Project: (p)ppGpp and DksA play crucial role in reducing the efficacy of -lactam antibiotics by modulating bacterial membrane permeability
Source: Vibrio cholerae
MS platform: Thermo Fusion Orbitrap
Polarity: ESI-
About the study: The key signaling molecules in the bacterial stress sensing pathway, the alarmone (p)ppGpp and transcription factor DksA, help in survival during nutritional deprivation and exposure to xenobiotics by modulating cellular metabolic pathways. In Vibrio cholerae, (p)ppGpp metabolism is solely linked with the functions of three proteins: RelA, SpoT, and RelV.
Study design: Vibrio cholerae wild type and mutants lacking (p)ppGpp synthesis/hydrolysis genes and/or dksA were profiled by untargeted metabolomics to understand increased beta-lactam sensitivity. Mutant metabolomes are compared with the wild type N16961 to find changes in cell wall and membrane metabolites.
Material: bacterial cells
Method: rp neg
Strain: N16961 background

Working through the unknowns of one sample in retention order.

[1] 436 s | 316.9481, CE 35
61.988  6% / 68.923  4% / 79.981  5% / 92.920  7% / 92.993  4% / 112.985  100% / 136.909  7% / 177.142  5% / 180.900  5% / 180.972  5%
Likely inorganic or metal-containing ion. Estimated probability 0.80.

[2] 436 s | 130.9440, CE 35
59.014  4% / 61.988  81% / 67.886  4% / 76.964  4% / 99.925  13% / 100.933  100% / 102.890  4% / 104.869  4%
Likely inorganic or metal-containing ion. Estimated probability 0.80. The spectrum may be mixed.

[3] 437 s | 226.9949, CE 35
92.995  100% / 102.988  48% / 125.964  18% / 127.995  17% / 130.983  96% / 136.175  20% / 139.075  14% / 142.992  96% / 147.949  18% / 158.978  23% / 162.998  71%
Ion formula probably C5H2F7O2-. The call may need more than this one scan. Estimated probability 0.83. The spectrum may be mixed.
Annotated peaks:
  m/z 92.995 C3F3-
  m/z 142.992 C4F5- (loss of CH2F2O2)
  m/z 162.998 C4HF6- (loss of CHFO2)

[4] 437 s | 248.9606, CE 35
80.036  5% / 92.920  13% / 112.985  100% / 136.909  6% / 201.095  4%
Likely inorganic or metal-containing ion. A better scan would help confirm this. Estimated probability 0.78.

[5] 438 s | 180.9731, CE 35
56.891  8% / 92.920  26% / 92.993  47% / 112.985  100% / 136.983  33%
Likely inorganic or metal-containing ion. Estimated probability 0.80.

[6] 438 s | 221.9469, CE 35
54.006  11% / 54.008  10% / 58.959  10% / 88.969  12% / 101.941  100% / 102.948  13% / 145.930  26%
Likely inorganic or metal-containing ion. Estimated probability 0.80.

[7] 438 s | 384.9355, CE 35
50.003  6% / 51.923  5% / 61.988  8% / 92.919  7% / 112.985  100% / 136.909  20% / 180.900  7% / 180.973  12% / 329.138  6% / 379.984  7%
Probably not a sample metabolite as such: salt cluster ion, C6O6F9Na2-. Estimated probability 0.94.

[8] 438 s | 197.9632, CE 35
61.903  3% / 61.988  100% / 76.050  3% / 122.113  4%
Probably not a sample metabolite as such: salt cluster ion, C2H2NO7Na2-. A better scan would help confirm this. Estimated probability 0.95.

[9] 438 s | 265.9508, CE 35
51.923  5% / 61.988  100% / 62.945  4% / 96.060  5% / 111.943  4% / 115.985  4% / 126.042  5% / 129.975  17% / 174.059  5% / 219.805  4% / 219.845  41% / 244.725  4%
Probably not a sample metabolite as such: salt cluster ion, C3H3NO9Na3-. Estimated probability 0.97.

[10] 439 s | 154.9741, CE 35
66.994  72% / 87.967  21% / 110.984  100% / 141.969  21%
Likely inorganic or metal-containing ion. Estimated probability 0.65.

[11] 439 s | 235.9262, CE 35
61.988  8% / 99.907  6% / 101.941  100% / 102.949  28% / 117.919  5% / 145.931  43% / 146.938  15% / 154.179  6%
Likely inorganic or metal-containing ion. Estimated probability 0.80.

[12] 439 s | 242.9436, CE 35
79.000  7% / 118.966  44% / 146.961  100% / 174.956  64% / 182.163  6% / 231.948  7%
Likely inorganic or metal-containing ion. A better scan would help confirm this. Estimated probability 0.78.

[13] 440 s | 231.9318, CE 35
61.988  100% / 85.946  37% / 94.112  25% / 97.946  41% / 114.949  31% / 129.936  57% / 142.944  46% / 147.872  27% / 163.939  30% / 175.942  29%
Likely inorganic or metal-containing ion. Estimated probability 0.80.

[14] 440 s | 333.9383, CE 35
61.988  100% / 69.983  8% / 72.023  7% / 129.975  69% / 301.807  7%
Probably not a sample metabolite as such: salt cluster ion, C4NO7F6Na2-. A better scan would help confirm this. Estimated probability 0.95.

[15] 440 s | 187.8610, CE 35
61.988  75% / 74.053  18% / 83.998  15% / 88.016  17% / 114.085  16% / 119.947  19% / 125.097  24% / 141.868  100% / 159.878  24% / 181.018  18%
Likely inorganic or metal-containing ion. Estimated probability 0.80.

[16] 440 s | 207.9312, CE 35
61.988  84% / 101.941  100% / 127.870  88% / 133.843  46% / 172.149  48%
Likely inorganic or metal-containing ion. Estimated probability 0.65.

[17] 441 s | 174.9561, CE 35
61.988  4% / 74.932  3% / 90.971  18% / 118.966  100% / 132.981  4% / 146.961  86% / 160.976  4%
Probably not a sample metabolite as such: calcium adduct ion, CaC3H3O6-. Estimated probability 0.89.

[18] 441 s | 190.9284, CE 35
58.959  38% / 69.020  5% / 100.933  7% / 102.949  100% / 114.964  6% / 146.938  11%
Likely inorganic or metal-containing ion. Estimated probability 0.80.

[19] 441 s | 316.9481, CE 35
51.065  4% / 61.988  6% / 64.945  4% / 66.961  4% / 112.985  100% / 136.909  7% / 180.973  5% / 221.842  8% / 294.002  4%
Likely inorganic or metal-containing ion. Estimated probability 0.80.
